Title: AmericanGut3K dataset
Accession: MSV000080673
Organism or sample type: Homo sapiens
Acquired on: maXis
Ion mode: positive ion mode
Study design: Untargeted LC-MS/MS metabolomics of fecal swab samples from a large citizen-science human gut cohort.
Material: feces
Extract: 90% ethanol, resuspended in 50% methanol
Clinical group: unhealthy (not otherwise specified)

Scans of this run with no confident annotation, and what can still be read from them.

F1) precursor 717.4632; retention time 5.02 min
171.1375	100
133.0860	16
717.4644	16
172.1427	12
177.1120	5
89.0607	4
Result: Likely CCCCCCCC(=O)OCCOCCOCCOCCOCCOCCOCCOCCOCCOCCOCCOCCOCCO (C34H68O15, [M+H]+). Likely class: Fatty Acyls.
Possible structures for C34H68O15 [M+H]+ (probability): CCCCCCCC(=O)OCCOCCOCCOCCOCCOCCOCCOCCOCCOCCOCCOCCOCCO, p=74%; none of these, p=26%
Annotated peaks: 171.1375 = C10H19O2+ from *CCOC(=O)CCCCCCC; 717.4644 = precursor

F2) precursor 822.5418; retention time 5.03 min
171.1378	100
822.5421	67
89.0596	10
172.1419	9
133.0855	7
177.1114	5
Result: Likely CCCCCCCC(=O)OCCOCCOCCOCCOCCOCCOCCOCCOCCOCCOCCOCCOCCOCCOCCO (C38H76O17, [M+NH4]+). Likely class: Fatty Acyls.
Possible structures for C38H76O17 [M+NH4]+ (probability): CCCCCCCC(=O)OCCOCCOCCOCCOCCOCCOCCOCCOCCOCCOCCOCCOCCOCCOCCO, p=73%; CCCCC(CC)C(=O)OCCOCCOCCOCCOCCOCCOCCOCCOCCOCCOCCOCCOCCOCCOCCO, p=4%; none of these, p=23%
Annotated peaks: 89.0596 = C4H9O2+ from *CCOCCO; 171.1378 = C10H19O2+ from *CCOC(=O)CCCCCCC; 822.5421 = precursor

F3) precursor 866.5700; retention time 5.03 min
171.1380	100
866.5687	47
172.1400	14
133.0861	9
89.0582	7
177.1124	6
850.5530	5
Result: Likely CCCCCCCC(=O)OCCOCCOCCOCCOCCOCCOCCOCCOCCOCCOCCOCCOCCOCCOCCOCCO (C40H80O18, [M+NH4]+). Likely class: Fatty Acyls.
Possible structures for C40H80O18 [M+NH4]+ (probability): CCCCCCCC(=O)OCCOCCOCCOCCOCCOCCOCCOCCOCCOCCOCCOCCOCCOCCOCCOCCO, p=70%; none of these, p=30%
Annotated peaks: 171.1380 = C10H19O2+ from *CCOC(=O)CCCCCCC; 866.5687 = precursor

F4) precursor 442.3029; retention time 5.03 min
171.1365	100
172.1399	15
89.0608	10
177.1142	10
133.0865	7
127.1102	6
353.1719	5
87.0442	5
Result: C20H44NO9+; most likely C20H40O9 as [M+NH4]+. No structure assigned.
Annotated peaks: 87.0442 = C4H7O2+; 171.1365 = C10H19O2+

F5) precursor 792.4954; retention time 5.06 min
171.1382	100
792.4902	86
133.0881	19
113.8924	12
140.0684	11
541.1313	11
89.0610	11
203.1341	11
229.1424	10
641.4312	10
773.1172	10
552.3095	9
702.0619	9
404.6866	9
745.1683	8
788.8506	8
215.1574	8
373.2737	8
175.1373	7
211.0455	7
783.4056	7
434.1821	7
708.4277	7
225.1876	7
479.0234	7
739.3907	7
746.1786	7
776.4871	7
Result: C36H74NO17+; most likely C36H70O17 as [M+NH4]+. No structure assigned. Likely class: Carboxylic acids and derivatives. This scan alone may not settle the call.
Annotated peaks: 171.1382 = C10H19O2+; 211.0455 = C6H11O8+; 229.1424 = C12H21O4+; 373.2737 = C24H37O3+; 434.1821 = C22H28NO8+; 792.4902 = precursor

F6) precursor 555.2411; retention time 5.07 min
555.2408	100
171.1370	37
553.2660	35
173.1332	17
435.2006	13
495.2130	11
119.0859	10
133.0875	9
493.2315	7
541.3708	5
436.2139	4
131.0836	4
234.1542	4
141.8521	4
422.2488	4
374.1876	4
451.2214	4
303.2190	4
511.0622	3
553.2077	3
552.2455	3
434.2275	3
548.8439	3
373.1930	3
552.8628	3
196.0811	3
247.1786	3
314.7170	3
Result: Tentative composition C25H40NaO12+. This scan alone may not settle the call.
Annotated peaks: 119.0859 = C9H11+; 171.1370 = C10H19O2+; 173.1332 = C13H17+; 555.2408 = precursor

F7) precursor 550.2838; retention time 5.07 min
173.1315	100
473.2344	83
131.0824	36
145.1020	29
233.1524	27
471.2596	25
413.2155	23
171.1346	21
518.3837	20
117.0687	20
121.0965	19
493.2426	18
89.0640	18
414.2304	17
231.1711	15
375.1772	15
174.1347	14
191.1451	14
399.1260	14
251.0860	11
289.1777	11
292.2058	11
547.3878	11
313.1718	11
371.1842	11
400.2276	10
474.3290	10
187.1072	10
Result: Tentative composition C25H44NO12+. This scan alone may not settle the call.
Annotated peaks: 117.0687 = C9H9+; 173.1315 = C13H17+; 233.1524 = C15H21O2+; 251.0860 = C20H11+; 289.1777 = C18H25O3+; 292.2058 = C21H26N+; 371.1842 = C22H27O5+; 413.2155 = C21H33O8+; 414.2304 = C17H36NO10+; 471.2596 = C24H39O9+; 473.2344 = C23H37O10+

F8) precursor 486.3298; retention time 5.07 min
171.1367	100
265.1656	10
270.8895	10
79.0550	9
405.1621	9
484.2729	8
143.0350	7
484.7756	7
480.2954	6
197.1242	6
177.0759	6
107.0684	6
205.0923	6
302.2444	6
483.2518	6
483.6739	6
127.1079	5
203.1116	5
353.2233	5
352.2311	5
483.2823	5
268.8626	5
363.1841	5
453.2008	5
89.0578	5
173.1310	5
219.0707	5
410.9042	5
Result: Tentative composition C30H45O5+. The selected precursor is its M+1 isotope peak.

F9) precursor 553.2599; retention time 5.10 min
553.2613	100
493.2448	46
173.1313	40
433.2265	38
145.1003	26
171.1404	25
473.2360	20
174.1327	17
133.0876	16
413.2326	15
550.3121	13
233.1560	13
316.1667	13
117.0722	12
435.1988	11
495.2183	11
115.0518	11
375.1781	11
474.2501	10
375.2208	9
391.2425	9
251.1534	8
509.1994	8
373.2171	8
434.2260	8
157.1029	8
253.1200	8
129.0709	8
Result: Tentative composition C26H42NaO11+. This scan alone may not settle the call.

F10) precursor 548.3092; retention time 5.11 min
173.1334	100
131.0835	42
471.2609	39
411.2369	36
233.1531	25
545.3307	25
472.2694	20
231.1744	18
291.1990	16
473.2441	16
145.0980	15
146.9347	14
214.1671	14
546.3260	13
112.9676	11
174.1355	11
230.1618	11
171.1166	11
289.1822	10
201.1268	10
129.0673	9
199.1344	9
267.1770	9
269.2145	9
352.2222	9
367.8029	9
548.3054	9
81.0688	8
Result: Tentative composition C26H46NO11+. This ion alone may not settle the call.

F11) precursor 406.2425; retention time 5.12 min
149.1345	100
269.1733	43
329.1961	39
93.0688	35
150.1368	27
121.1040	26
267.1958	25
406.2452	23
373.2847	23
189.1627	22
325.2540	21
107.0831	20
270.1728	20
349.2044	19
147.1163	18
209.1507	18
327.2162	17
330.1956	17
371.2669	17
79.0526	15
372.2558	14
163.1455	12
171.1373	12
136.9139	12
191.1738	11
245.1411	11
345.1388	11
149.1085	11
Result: Tentative composition C19H36NO8+. This scan alone may not settle the call. Some main peaks are unassigned, so the spectrum may be mixed.

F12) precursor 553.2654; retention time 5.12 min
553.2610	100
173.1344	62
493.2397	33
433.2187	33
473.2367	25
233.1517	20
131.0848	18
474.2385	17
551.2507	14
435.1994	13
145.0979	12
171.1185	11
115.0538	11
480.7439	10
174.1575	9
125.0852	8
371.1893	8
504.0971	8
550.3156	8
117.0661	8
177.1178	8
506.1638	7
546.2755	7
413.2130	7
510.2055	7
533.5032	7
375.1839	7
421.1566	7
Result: Tentative composition C26H42NaO11+. This scan alone may not settle the call.

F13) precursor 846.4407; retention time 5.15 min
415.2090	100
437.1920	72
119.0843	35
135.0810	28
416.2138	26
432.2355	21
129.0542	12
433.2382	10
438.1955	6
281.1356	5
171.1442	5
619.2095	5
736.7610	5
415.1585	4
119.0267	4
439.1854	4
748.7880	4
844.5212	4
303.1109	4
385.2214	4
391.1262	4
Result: Tentative composition C48H64NO12+. This ion alone may not settle the call.
Annotated peaks: 119.0843 = C9H11+; 129.0542 = C6H9O3+; 135.0810 = C9H11O+; 385.2214 = C20H33O7+; 415.1585 = C19H27O10+; 415.2090 = C24H31O6+; 432.2355 = C24H34NO6+

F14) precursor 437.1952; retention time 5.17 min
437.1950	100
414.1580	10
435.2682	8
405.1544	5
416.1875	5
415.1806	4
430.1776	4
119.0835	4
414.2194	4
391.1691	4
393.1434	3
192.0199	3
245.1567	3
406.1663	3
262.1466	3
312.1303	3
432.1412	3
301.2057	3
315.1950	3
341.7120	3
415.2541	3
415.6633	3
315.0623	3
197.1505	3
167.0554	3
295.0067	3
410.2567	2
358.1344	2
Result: Tentative composition C24H30NaO6+. This scan alone may not settle the call.

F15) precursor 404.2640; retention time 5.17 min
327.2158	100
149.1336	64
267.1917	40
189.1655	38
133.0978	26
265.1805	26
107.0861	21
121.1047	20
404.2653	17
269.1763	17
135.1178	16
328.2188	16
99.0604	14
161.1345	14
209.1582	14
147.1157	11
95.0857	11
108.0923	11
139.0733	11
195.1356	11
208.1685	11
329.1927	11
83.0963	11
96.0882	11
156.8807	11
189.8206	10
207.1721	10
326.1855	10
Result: Tentative composition C20H38NO7+. This scan alone may not settle the call.

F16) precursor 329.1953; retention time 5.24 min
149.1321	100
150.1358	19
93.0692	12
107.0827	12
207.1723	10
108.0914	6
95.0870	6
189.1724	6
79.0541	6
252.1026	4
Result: C17H29O6+; most likely C17H28O6 as [M+H]+. No structure assigned. This scan alone may not settle the call.
Annotated peaks: 79.0541 = C6H7+; 93.0692 = C7H9+; 149.1321 = C11H17+

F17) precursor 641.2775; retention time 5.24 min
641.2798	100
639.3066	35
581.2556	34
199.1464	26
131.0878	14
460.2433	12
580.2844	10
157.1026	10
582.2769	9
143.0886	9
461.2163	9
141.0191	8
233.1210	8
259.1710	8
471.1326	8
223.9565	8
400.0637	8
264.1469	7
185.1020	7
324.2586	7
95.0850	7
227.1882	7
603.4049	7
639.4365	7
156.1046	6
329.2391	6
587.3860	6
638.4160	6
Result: Neutral losses: C2H4O2 to 581.2556. Low-mass fragments fit 95.0850 C7H11+.

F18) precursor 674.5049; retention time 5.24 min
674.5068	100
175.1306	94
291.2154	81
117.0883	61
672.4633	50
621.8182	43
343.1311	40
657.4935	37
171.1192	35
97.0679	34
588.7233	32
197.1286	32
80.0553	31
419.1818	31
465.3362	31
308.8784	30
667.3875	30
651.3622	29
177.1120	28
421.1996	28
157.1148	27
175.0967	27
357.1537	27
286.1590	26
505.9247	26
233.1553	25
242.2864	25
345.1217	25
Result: The ion is C33H72NO12+. This scan alone may not settle the call. Some main peaks are unassigned, so the spectrum may be mixed.

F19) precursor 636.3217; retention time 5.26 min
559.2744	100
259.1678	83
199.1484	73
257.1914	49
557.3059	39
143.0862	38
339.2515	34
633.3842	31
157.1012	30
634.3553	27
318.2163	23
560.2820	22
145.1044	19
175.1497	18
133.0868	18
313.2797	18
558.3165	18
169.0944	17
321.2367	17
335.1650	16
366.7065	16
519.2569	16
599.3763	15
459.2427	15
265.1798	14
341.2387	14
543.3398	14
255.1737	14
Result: Low-mass fragments fit 157.1012 C12H13+, 143.0862 C11H11+.
